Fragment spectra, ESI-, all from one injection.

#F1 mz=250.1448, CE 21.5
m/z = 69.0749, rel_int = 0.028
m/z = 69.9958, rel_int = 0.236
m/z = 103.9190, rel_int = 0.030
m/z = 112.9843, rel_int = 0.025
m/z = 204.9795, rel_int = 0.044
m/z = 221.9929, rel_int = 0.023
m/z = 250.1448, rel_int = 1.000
Likely inorganic or metal-containing ion. This scan alone may not settle the call. RT 1149 s.

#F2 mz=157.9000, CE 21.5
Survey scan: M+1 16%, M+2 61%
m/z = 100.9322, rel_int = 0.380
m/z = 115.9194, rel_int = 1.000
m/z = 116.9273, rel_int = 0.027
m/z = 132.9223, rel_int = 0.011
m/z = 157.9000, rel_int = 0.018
Likely inorganic or metal-containing ion. RT 1150 s.

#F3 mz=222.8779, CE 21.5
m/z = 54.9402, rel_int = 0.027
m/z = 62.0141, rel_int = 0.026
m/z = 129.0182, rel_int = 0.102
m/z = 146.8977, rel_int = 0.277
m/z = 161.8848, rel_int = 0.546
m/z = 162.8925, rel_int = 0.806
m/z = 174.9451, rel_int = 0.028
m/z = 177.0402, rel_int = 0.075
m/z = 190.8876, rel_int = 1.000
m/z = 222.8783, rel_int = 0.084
Likely inorganic or metal-containing ion. RT 1150 s.

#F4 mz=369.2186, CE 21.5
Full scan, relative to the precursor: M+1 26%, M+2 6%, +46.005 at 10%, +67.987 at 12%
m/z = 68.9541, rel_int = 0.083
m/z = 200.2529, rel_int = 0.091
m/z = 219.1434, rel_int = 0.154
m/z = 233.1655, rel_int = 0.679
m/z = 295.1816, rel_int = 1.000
Best ion formula, uncertain: C22H29N2O3-. RT 1150 s.
Assigned peaks: 233.1655 = C14H21N2O-; 295.1816 = C19H23N2O- loss of C3H6O2

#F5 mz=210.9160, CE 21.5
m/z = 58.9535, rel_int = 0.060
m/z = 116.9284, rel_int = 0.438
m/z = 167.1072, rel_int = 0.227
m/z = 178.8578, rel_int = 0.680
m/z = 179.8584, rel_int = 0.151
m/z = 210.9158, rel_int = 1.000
Likely inorganic or metal-containing ion. RT 1151 s.

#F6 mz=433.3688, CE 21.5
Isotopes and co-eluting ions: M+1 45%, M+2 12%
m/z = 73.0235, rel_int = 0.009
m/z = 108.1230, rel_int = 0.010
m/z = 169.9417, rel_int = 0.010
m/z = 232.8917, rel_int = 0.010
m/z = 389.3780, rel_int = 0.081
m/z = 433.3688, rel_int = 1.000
Best ion formula, uncertain: C28H49O3-. RT 1147 s.
Assigned peaks: 389.3780 = C27H49O- loss of CO2; 433.3688 = C28H49O3- (precursor)

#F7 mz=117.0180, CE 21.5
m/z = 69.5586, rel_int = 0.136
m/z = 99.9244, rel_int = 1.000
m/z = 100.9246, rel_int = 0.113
Likely inorganic or metal-containing ion. This scan alone may not settle the call. The spectrum may be mixed. RT 1148 s.

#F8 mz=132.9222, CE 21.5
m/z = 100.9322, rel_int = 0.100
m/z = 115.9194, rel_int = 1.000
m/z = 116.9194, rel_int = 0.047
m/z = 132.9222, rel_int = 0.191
Likely inorganic or metal-containing ion. This scan alone may not settle the call. RT 1148 s.

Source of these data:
Sample origin: Solanum lycopersicum
Mass spectrometer: Thermo Q Exactive Plus Orbitrap
Sample metadata: treatment: hypoxia (48 h waterlogging); strain: Moneymaker; material: roots; extract: isopropanol/chloroform/methanol lipid extraction; method: C30 reversed phase, negative mode; chromatography: Reversed phase; Thermo Accucore C30 (150 x 2.1mm,2.6um)
Dataset: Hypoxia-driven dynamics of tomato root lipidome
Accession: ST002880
